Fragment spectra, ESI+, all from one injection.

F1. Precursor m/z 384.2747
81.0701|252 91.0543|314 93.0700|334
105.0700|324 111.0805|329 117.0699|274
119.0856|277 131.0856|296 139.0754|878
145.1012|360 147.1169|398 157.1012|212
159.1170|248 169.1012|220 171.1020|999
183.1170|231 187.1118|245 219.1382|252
A weak lead: FA 20:4;O3 methyl ester, C21H34O5, [M+NH4]+. (p = 0.55). Retention time: 8.6 min.
Fragment ions: 81.0701: C6H9+; 91.0543: C7H7+; 93.0700: C7H9+; 105.0700: C8H9+; 111.0805: C7H11O+; 117.0699: C9H9+; 119.0856: C9H11+; 131.0856: C10H11+; 139.0754: C8H11O2+; 145.1012: C11H13+; 147.1169: C11H15+; 157.1012: C12H13+; 159.1170: C12H15+; 169.1012: C13H13+; 171.1020: C9H15O3+; 183.1170: C14H15+; 187.1118: C13H15O+

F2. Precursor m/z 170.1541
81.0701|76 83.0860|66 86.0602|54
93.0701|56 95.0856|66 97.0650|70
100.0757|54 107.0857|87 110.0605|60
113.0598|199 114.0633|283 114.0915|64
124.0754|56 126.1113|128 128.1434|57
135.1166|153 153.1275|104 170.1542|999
C10H20NO+; most likely C10H19NO as [M+H]+. No structure assigned. Retention time: 7.3 min.

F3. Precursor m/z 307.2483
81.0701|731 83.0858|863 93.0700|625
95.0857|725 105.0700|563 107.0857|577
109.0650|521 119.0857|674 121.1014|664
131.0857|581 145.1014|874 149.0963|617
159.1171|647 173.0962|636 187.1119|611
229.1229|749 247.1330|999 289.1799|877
Composition C16H35O5+; not identified further. This ion alone may not settle the call. (p = 0.95). Retention time: 9.0 min.
Fragment ions: 81.0701: C6H9+; 83.0858: C6H11+; 93.0700: C7H9+; 95.0857: C7H11+; 105.0700: C8H9+; 107.0857: C8H11+; 109.0650: C7H9O+; 119.0857: C9H11+; 121.1014: C9H13+; 131.0857: C10H11+; 145.1014: C11H13+; 149.0963: C10H13O+; 159.1171: C12H15+

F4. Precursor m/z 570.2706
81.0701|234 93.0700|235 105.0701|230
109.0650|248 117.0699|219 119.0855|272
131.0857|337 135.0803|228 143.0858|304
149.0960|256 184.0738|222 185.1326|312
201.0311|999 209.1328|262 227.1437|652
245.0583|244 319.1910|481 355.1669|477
Low-mass fragments fit 149.0960 C10H13O+, 143.0858 C11H11+, 135.0803 C9H11O+, 131.0857 C10H11+, 119.0855 C9H11+, 117.0699 C9H9+, 109.0650 C7H9O+, 105.0701 C8H9+, 93.0700 C7H9+, 81.0701 C6H9+. No confident formula. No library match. Retention time: 6.6 min.

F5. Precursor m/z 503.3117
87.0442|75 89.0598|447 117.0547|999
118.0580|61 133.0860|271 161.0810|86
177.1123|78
Low-mass fragments fit 161.0810 C7H13O4+, 133.0860 C6H13O3+, 117.0547 C5H9O3+, 89.0598 C4H9O2+, 87.0442 C4H7O2+. Often a marker: 133.0860 (polyethylene glycol unit), 89.0598 (polyethylene glycol unit); isomers are possible. No confident formula. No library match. Retention time: 5.8 min.

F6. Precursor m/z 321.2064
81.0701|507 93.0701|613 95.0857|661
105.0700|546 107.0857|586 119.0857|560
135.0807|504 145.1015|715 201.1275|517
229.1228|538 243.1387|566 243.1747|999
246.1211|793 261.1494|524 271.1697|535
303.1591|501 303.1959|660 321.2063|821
C19H29O4+; most likely C19H28O4 as [M+H]+. No structure assigned. (p = 0.83). Retention time: 8.8 min.
Fragment ions: 81.0701: C6H9+; 93.0701: C7H9+; 95.0857: C7H11+; 105.0700: C8H9+; 107.0857: C8H11+; 119.0857: C9H11+; 135.0807: C9H11O+; 145.1015: C11H13+; 201.1275: C14H17O+; 243.1387: C16H19O2+; 243.1747: C17H23O+; 261.1494: C16H21O3+; 271.1697: C18H23O2+; 303.1959: C19H27O3+; 321.2063: C19H29O4+ precursor

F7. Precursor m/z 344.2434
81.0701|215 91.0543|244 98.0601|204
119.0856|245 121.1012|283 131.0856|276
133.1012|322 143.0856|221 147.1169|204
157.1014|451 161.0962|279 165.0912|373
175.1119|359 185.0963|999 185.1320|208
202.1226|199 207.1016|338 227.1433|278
Composition C18H34NO5+; not identified further. A better scan would help confirm this. (p = 0.95). Retention time: 8.0 min.
Fragment ions: 81.0701: C6H9+; 91.0543: C7H7+; 119.0856: C9H11+; 121.1012: C9H13+; 131.0856: C10H11+; 133.1012: C10H13+; 143.0856: C11H11+; 147.1169: C11H15+; 157.1014: C12H13+; 161.0962: C11H13O+; 165.0912: C10H13O2+; 175.1119: C12H15O+; 185.0963: C13H13O+; 185.1320: C14H17+; 227.1433: C16H19O+

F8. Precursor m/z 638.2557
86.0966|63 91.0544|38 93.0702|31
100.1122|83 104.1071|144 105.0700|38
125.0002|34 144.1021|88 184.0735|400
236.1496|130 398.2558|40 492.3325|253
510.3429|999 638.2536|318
Low-mass fragments fit 144.1021 C7H14NO2+, 104.1071 C5H14NO+, 100.1122 C6H14N+, 86.0966 C5H12N+. No confident formula. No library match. Retention time: 8.5 min.

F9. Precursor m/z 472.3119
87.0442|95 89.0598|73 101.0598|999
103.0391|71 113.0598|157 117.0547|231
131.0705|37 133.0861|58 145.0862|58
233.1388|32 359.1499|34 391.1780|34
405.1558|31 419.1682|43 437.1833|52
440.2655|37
Tentative composition C21H46NO10+. (p = 0.55). Retention time: 6.0 min.
Fragment ions: 87.0442: C4H7O2+; 89.0598: C4H9O2+; 101.0598: C5H9O2+; 103.0391: C4H7O3+; 113.0598: C6H9O2+; 117.0547: C5H9O3+; 133.0861: C6H13O3+; 145.0862: C7H13O3+

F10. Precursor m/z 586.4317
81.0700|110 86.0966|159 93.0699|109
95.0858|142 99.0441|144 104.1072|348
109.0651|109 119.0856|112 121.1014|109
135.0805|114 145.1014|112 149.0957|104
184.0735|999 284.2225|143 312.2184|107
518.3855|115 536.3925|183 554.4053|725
Losses from the precursor: CH4O to 554.4053. Low-mass fragments fit 145.1014 C11H13+, 135.0805 C9H11O+, 121.1014 C9H13+, 119.0856 C9H11+, 109.0651 C7H9O+, 104.1072 C5H14NO+, 99.0441 C5H7O2+, 95.0858 C7H11+, 93.0699 C7H9+, 86.0966 C5H12N+, 81.0700 C6H9+. Often a marker: 104.1072 (choline); isomers are possible. No confident formula. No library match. Retention time: 7.4 min.

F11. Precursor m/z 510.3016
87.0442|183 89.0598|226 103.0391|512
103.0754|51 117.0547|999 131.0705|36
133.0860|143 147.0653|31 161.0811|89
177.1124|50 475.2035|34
Low-mass fragments fit 161.0811 C7H13O4+, 133.0860 C6H13O3+, 117.0547 C5H9O3+, 103.0754 C5H11O2+, 103.0391 C4H7O3+, 89.0598 C4H9O2+, 87.0442 C4H7O2+. Often a marker: 89.0598 (polyethylene glycol unit); isomers are possible. Formula candidates: C24H49NO6PS+ (score 0.11, explains 84%). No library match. Retention time: 5.9 min.

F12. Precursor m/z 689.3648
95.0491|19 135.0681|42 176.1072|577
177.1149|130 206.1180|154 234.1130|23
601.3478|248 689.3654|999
Formula candidates: C36H53N2O11+ (score 0.24, explains 90%). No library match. Retention time: 6.0 min.

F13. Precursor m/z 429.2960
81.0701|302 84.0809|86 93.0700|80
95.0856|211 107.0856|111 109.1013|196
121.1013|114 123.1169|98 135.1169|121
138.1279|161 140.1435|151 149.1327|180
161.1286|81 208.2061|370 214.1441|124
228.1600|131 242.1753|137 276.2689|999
Tentative composition C22H41N2O6+. (p = 0.72). Retention time: 8.3 min.
Fragment ions: 81.0701: C6H9+; 84.0809: C5H10N+; 93.0700: C7H9+; 95.0856: C7H11+; 107.0856: C8H11+; 109.1013: C8H13+; 121.1013: C9H13+; 123.1169: C9H15+; 135.1169: C10H15+; 138.1279: C9H16N+; 140.1435: C9H18N+; 149.1327: C11H17+; 161.1286: C7H17N2O2+; 208.2061: C14H26N+; 214.1441: C11H20NO3+; 228.1600: C12H22NO3+; 242.1753: C13H24NO3+; 276.2689: C19H34N+

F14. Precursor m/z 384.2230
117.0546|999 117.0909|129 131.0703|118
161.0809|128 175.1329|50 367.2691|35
[M+NH4]+ of C16H30O9; best candidate, uncertain: CCOC(=O)CCOCCOCCOCCOCCOCC(=O)OC. Class: Carboxylic acids and derivatives. (p = 0.62). Retention time: 6.1 min.
Candidates for C16H30O9 [M+NH4]+, with the chance of each: CCOC(=O)CCOCCOCCOCCOCCOCC(=O)OC: 62%; none of these: 38%
Fragment ions: 117.0546: C5H9O3+; 117.0909: C6H13O2+; 131.0703: C6H11O3+; 161.0809: C7H13O4+; 175.1329: C9H19O3+

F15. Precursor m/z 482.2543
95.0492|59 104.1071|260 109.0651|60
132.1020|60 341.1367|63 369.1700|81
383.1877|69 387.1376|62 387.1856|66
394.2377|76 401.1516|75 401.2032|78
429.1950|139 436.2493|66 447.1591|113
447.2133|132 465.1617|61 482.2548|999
Losses from the precursor: CH2O2 to 436.2493. Low-mass fragments fit 132.1020 C6H14NO2+, 109.0651 C7H9O+, 104.1071 C5H14NO+, 95.0492 C6H7O+. Often a marker: 104.1071 (choline); isomers are possible. No confident formula. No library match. Retention time: 6.4 min.

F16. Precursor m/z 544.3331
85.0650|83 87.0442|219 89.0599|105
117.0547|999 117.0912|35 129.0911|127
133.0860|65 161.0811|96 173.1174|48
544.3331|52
Tentatively C=CCOCCOCCOCCOCCOCCOCCOCCOCCOCCOCC(=O)OC or a related isomer (C24H46O12, [M+NH4]+). Class: Carboxylic acids and derivatives. (p = 0.50). Retention time: 6.4 min.
Candidates for C24H46O12 [M+NH4]+, with the chance of each: C=CCOCCOCCOCCOCCOCCOCCOCCOCCOCCOCC(=O)OC: 39%; COC(=O)COCCOCCOCCOCCOCCOCCOCCOCCOC1CCCCO1: 3%; none of these: 58%
Fragment ions: 85.0650: C5H9O+; 87.0442: C4H7O2+; 89.0599: C4H9O2+; 117.0547: C5H9O3+; 129.0911: C7H13O2+; 133.0860: C6H13O3+; 161.0811: C7H13O4+; 173.1174: C9H17O3+; 544.3331: C24H50NO12+ precursor

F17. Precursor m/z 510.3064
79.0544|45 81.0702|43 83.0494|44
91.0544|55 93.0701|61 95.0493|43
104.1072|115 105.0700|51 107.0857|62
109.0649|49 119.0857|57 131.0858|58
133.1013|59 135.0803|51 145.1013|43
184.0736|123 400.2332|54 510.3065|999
Formula candidates: C27H44NO8+ (score 0.80, explains 96%). Assuming C27H44NO8+: peaks explained: 400.2332 C20H34NO7+, 145.1013 C11H13+, 135.0803 C9H11O+, 133.1013 C10H13+, 131.0858 C10H11+, 119.0857 C9H11+, 109.0649 C7H9O+, 107.0857 C8H11+, 105.0700 C8H9+, 95.0493 C6H7O+, 93.0701 C7H9+, 91.0544 C7H7+, 83.0494 C5H7O+, 81.0702 C6H9+, 79.0544 C6H7+. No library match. Retention time: 7.6 min.

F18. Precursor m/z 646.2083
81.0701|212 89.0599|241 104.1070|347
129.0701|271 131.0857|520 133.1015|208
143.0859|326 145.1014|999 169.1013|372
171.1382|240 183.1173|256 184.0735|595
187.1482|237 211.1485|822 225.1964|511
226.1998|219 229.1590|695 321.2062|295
Low-mass fragments fit 171.1382 C10H19O2+, 169.1013 C13H13+, 145.1014 C11H13+, 143.0859 C11H11+, 133.1015 C10H13+, 131.0857 C10H11+, 129.0701 C10H9+, 104.1070 C5H14NO+, 89.0599 C4H9O2+, 81.0701 C6H9+. Often a marker: 104.1070 (choline), 89.0599 (polyethylene glycol unit); isomers are possible. Formula candidates: C38H32NO9+ (score 0.39, explains 90%). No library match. Retention time: 8.4 min.

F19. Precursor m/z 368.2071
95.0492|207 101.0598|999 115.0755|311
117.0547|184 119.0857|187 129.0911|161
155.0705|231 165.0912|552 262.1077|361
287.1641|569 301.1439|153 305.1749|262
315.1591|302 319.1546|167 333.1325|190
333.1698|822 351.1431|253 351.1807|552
C19H30NO6+; most likely C19H26O6 as [M+NH4]+. No structure assigned. (p = 0.88). Retention time: 6.9 min.
Fragment ions: 95.0492: C6H7O+; 101.0598: C5H9O2+; 115.0755: C6H11O2+; 117.0547: C5H9O3+; 119.0857: C9H11+; 129.0911: C7H13O2+; 155.0705: C8H11O3+; 165.0912: C10H13O2+; 287.1641: C18H23O3+; 301.1439: C18H21O4+; 305.1749: C18H25O4+; 315.1591: C19H23O4+; 319.1546: C18H23O5+; 333.1698: C19H25O5+; 351.1807: C19H27O6+

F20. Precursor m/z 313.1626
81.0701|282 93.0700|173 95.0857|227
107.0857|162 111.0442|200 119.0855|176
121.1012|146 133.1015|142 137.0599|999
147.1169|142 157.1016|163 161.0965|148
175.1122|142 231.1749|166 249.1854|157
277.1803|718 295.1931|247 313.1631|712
Tentative composition C14H26NaO6+. This ion alone may not settle the call. (p = 0.57). Retention time: 8.7 min.
Fragment ions: 81.0701: C6H9+; 93.0700: C7H9+; 95.0857: C7H11+; 107.0857: C8H11+; 111.0442: C6H7O2+; 119.0855: C9H11+; 121.1012: C9H13+; 133.1015: C10H13+; 137.0599: C8H9O2+; 147.1169: C11H15+; 157.1016: C12H13+; 161.0965: C11H13O+; 175.1122: C12H15O+; 313.1631: C14H26NaO6+ precursor

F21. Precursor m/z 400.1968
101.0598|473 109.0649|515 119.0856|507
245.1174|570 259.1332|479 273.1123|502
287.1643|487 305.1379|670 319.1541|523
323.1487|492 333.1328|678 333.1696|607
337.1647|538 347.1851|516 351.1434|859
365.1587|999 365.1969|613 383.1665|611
Composition C19H30NO8+; not identified further. (p = 1.00). Retention time: 7.4 min.
Fragment ions: 101.0598: C5H9O2+; 109.0649: C7H9O+; 119.0856: C9H11+; 259.1332: C16H19O3+; 273.1123: C16H17O4+; 287.1643: C18H23O3+; 305.1379: C17H21O5+; 319.1541: C18H23O5+; 323.1487: C17H23O6+; 333.1328: C18H21O6+; 337.1647: C18H25O6+; 351.1434: C18H23O7+

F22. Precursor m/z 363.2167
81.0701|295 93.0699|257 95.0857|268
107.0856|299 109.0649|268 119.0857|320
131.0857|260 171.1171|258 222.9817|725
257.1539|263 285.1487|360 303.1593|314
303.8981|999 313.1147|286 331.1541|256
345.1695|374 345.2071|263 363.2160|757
Tentative composition C21H31O5+. (p = 0.80). Retention time: 8.1 min.
Candidates for C21H30O5 [M+H]+, with the chance of each: CC12CCC(=O)C=C1CCC1C2C(=O)CC2(C)C1CCC2(O)C(O)CO: 10%; none of these: 90%
Fragment ions: 81.0701: C6H9+; 93.0699: C7H9+; 95.0857: C7H11+; 107.0856: C8H11+; 109.0649: C7H9O+; 119.0857: C9H11+; 131.0857: C10H11+; 171.1171: C13H15+; 257.1539: C17H21O2+; 285.1487: C18H21O3+; 303.1593: C18H23O4+; 345.2071: C21H29O4+; 363.2160: C21H31O5+ precursor

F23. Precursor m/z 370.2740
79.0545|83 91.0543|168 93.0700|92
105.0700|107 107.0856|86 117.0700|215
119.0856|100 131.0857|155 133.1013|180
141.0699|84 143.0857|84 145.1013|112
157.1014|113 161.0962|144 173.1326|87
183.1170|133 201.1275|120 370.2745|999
Tentative composition C24H36NO2+. (p = 0.72). Retention time: 7.6 min.
Fragment ions: 79.0545: C6H7+; 91.0543: C7H7+; 93.0700: C7H9+; 105.0700: C8H9+; 107.0856: C8H11+; 117.0700: C9H9+; 119.0856: C9H11+; 131.0857: C10H11+; 133.1013: C10H13+; 141.0699: C11H9+; 143.0857: C11H11+; 145.1013: C11H13+; 157.1014: C12H13+; 161.0962: C11H13O+; 173.1326: C13H17+; 183.1170: C14H15+; 201.1275: C14H17O+; 370.2745: C24H36NO2+ precursor

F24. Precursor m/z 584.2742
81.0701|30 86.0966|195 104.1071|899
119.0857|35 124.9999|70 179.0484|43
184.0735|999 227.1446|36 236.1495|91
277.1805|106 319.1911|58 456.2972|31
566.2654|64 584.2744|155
Low-mass fragments fit 104.1071 C5H14NO+, 86.0966 C5H12N+. Often a marker: 104.1071 (choline); isomers are possible. No confident formula. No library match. Retention time: 7.1 min.

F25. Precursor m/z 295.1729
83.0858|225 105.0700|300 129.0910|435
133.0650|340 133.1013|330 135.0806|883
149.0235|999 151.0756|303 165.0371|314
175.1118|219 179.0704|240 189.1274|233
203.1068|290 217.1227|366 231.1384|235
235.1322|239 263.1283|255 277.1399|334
Low-mass fragments fit 151.0756 C9H11O2+, 135.0806 C9H11O+, 133.1013 C10H13+, 129.0910 C7H13O2+, 105.0700 C8H9+, 83.0858 C6H11+. No confident formula. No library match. Retention time: 6.9 min.

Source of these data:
Source given for the study: Ocean Environmental Samples
Instrument: Q Exactive
Method: Q Exactive
Study: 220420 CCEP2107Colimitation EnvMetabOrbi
Tags: Ocean
